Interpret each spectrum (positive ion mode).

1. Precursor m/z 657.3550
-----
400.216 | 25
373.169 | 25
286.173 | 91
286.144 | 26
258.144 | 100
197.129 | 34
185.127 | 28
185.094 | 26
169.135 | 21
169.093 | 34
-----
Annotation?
Ion formula probably C28H49N8O10+. A better scan would help confirm this. Observed at 173 s.
Annotated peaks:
- 286.144 = C17H20NO3+
- 197.129 = C10H17N2O2+
- 185.127 = C9H17N2O2+

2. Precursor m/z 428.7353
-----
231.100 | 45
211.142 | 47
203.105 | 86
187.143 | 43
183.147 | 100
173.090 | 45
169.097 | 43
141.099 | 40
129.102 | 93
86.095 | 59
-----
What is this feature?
By mass alone: 129.102 C6H13N2O+, 86.095 C5H12N+. Possible markers: 86.095 (leucine or isoleucine immonium). Observed at 181 s.

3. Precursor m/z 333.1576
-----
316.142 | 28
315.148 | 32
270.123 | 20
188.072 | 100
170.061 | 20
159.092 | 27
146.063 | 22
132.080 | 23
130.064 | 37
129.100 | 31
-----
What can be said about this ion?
Losses from the precursor: H2O to 315.148. By mass alone: 132.080 C9H10N+, 130.064 C9H8N+. Possible markers: 130.064 (indole methylene). Observed at 171 s.

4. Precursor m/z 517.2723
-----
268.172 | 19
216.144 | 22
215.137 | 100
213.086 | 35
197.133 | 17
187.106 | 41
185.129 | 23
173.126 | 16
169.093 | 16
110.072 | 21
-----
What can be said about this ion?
Not annotated. Observed at 162 s.

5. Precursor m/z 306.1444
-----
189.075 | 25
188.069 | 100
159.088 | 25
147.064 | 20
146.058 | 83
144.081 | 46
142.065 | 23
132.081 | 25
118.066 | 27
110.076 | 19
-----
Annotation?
C15H20N3O4+; most likely C15H19N3O4 as [M+H]+. No structure assigned. Likely class: Carboxylic acids and derivatives. Observed at 173 s.
Annotated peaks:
- 188.069 = C11H10NO2+
- 146.058 = C9H8NO+
- 144.081 = C10H10N+
- 142.065 = C10H8N+
- 132.081 = C9H10N+
Structure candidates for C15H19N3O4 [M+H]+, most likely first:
- Thr-Trp, CC(O)C(N)C(=O)NC(Cc1c[nH]c2ccccc12)C(=O)O, p=0.08
- CC(CNNC(Cc1c[nH]c2ccccc12)C(=O)O)C(=O)O, p=0.03
- none of these, p=0.89

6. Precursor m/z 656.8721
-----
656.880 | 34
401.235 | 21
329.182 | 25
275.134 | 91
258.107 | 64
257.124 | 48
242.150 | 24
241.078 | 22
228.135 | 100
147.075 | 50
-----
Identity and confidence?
By mass alone: 147.075 C5H11N2O3+. Observed at 179 s.

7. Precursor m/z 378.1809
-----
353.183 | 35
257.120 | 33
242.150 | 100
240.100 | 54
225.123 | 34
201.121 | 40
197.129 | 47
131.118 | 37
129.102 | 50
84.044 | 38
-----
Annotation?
By mass alone: 131.118 C6H15N2O+, 84.044 C4H6NO+. Possible markers: 84.044 (glutamate or glutamine fragment). Observed at 177 s.

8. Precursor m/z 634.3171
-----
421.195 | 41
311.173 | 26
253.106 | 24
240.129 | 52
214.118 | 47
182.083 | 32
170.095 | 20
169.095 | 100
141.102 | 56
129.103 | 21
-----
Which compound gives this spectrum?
C29H44N7O9+; most likely C29H43N7O9 as [M+H]+. No structure assigned. A better scan would help confirm this. Observed at 178 s.
Annotated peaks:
- 421.195 = C21H29N2O7+
- 311.173 = C19H23N2O2+
- 240.129 = C6H18N5O5+
- 214.118 = C9H16N3O3+
- 182.083 = C12H10N2+•
- 170.095 = C12H12N+
- 169.095 = C6H11N5O+•
- 141.102 = C7H13N2O+
Structure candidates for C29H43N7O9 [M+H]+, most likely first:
- CC(NC(=O)C(C)NC(=O)C1CCCN1C(=O)C(CC(N)=O)NC(=O)C(N)C(C)C)C(=O)NC(Cc1ccc(O)cc1)C(=O)O (in silico), p=0.14
- none of these, p=0.86

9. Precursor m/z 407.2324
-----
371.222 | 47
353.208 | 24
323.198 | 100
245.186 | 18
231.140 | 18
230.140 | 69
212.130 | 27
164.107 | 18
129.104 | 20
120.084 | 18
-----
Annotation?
Not annotated. Observed at 176 s.

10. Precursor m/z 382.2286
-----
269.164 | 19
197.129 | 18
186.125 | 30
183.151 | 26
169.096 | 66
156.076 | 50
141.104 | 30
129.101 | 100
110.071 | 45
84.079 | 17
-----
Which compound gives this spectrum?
Unknown. Observed at 167 s.

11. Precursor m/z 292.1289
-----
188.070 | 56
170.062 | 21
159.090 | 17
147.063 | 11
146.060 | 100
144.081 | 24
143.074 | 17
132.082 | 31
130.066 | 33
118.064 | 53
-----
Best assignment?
[M+H]+ of C14H17N3O4; a weak lead is NC(CO)C(=O)NC(Cc1c[nH]c2ccccc12)C(=O)O or something close to it. Likely class: Carboxylic acids and derivatives. Observed at 166 s.
Annotated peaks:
- 188.070 = C11H10NO2+
- 159.090 = C10H11N2+
- 146.060 = C9H8NO+
- 144.081 = C10H10N+
- 118.064 = C8H8N+
Structure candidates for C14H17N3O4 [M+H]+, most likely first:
- NC(CO)C(=O)NC(Cc1c[nH]c2ccccc12)C(=O)O, p=0.63
- none of these, p=0.37

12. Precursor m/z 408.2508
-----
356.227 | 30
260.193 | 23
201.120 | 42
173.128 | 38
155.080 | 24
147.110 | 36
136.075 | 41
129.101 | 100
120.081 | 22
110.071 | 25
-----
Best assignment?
By mass alone: 120.081 C8H10N+. Possible markers: 120.081 (phenylalanine immonium). Observed at 163 s.

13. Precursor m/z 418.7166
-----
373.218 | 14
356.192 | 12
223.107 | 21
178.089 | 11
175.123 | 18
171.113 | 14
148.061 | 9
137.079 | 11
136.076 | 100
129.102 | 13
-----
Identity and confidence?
By mass alone: 136.076 C8H10NO+. Possible markers: 136.076 (tyrosine immonium). Observed at 165 s.

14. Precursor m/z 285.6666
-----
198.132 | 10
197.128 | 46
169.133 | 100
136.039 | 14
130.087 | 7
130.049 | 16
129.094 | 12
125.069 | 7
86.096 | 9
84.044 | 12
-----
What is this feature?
By mass alone: 84.044 C4H6NO+. Observed at 161 s.

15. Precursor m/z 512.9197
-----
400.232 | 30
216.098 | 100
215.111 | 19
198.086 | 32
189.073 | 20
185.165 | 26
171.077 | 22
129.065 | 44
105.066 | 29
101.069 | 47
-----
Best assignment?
By mass alone: 101.069 C4H9N2O+. Observed at 167 s.

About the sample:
Sample origin: Mus musculus
Mass spectrometer: maXis
Treatment: vehicle gavage
Method: C18 reverse phase, ESI positive, maXis Impact HD
Extract: methanol-water (7:3)
Material: stomach
Health: healthy
Background: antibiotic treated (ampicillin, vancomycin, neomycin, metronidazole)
Project: Antibiotic Mice All Tissue
Repository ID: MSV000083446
